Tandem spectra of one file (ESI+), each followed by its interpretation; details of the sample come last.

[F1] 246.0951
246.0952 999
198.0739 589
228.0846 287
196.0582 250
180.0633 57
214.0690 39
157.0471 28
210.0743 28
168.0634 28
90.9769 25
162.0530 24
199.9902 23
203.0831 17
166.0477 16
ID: Best ion formula, uncertain: C8H17NNaO6+. Confidence 0.66. It comes off at 0.6 min.
Peak assignments: 246.0952: C8H17NNaO6+ (precursor); 228.0846: C8H15NNaO5+ (H2O lost); 214.0690: C7H13NNaO5+ (CH4O lost); 198.0739: C7H13NNaO4+ (CH4O2 lost); 168.0634: C6H11NNaO3+ (C2H6O3 lost); 157.0471: C5H10NaO4+ (C3H7NO2 lost)

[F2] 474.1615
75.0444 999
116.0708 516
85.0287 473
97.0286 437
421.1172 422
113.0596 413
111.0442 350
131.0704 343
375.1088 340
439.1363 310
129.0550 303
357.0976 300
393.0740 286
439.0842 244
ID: Best ion formula, uncertain: C20H28NO12+. Confidence 0.82. It comes off at 1.1 min.
Peak assignments: 375.1088: C19H19O8+ (CH9NO4 lost); 357.0976: C19H17O7+; 131.0704: C6H11O3+; 129.0550: C6H9O3+; 113.0596: C6H9O2+; 111.0442: C6H7O2+; 97.0286: C5H5O2+; 85.0287: C4H5O2+; 75.0444: C3H7O2+

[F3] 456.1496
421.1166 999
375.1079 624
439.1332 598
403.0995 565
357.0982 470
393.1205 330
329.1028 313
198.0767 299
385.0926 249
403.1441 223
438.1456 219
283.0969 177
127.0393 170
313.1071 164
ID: Best ion formula, uncertain: C20H26NO11+. Confidence 0.84. It comes off at 1.7 min.
Peak assignments: 385.0926: C20H17O8+ (H9NO3 lost); 375.1079: C19H19O8+ (CH7NO3 lost); 357.0982: C19H17O7+ (CH9NO4 lost); 329.1028: C18H17O6+; 313.1071: C18H17O5+; 283.0969: C17H15O4+; 198.0767: C9H12NO4+; 127.0393: C6H7O3+

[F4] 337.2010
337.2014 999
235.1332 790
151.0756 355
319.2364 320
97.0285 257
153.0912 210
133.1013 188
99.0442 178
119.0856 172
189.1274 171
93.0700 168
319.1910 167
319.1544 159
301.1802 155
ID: Best ion formula, uncertain: C19H29O5+. Confidence 0.84. It comes off at 8.0 min.
Peak assignments: 337.2014: C19H29O5+ (precursor); 319.1910: C19H27O4+ (H2O lost); 301.1802: C19H25O3+ (2 H2O lost); 235.1332: C14H19O3+; 189.1274: C13H17O+; 153.0912: C9H13O2+; 151.0756: C9H11O2+; 133.1013: C10H13+; 119.0856: C9H11+; 99.0442: C5H7O2+; 97.0285: C5H5O2+; 93.0700: C7H9+

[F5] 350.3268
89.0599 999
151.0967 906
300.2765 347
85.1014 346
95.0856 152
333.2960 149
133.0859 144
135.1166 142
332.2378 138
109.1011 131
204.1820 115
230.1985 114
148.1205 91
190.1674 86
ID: [M+NH4]+ of C19H40O4; a weak lead is 2-[2-(2-tridecoxyethoxy)ethoxy]ethanol, CCCCCCCCCCCCCOCCOCCOCCO or something close to it. Likely class: Organooxygen compounds. Confidence 0.51. It comes off at 11.3 min.
Candidates for C19H40O4 [M+NH4]+, with the chance of each: 2-[2-(2-tridecoxyethoxy)ethoxy]ethanol, CCCCCCCCCCCCCOCCOCCOCCO (0.51); other (0.49)
Peak assignments: 151.0967: C6H15O4+; 135.1166: C10H15+; 109.1011: C8H13+; 95.0856: C7H11+; 85.1014: C6H13+

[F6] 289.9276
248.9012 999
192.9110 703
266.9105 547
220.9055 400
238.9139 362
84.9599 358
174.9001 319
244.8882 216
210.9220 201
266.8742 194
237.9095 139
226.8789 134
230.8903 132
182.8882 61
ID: Likely inorganic or metal-containing ion. Confidence 0.80. It comes off at 13.3 min.

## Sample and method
Source given for the study: environmental samples
Mass spectrometer: Q Exactive
Study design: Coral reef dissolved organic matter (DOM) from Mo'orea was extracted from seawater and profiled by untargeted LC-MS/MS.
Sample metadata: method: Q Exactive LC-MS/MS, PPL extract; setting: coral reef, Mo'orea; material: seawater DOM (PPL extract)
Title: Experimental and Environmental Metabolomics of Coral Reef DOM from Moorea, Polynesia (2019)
